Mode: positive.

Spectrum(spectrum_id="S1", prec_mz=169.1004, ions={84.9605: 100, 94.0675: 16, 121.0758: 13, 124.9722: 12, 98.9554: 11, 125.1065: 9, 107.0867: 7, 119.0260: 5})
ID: Precursor loses C2H5NO2 to 94.0675. Retention time: 1.5 min.

Spectrum(spectrum_id="S2", prec_mz=758.5735, ions={184.0754: (100, "C12H10NO+"), 146.9842: (14, "C4H4O4P+"), 185.0795: 11, 696.5266: 11, 140.0703: (10, "C7H10NO2+"), 691.5068: (8, "C41H72O6P+ loss of CH9NO2"), 755.9758: 8, 571.5313: (8, "C35H71O5+ loss of C7H10NO3P"), 755.4610: 7, 226.9529: 7})
ID: A weak lead: PC 34:2, C42H80NO8P, [M+H]+. Estimated probability 0.58. Retention time: 6.3 min.

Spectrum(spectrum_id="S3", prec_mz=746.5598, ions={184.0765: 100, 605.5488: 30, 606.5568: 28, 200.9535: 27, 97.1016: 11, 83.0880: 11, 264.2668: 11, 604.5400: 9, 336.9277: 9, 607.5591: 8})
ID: By mass alone: 97.1016 C7H13+. Retention time: 6.6 min.

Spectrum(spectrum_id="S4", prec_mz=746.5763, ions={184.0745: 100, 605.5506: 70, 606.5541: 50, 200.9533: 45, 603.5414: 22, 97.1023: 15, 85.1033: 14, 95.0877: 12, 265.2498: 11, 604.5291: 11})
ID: Unknown. Retention time: 6.7 min.

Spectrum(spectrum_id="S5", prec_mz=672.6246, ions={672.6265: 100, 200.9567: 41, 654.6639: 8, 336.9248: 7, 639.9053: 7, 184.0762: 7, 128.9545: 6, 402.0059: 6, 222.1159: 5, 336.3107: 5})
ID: Composition C42H83NNaO3+; not identified further. This ion alone may not settle the call. Retention time: 6.9 min.

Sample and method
Mass spectrometer: maXis
Run type: blank
Method: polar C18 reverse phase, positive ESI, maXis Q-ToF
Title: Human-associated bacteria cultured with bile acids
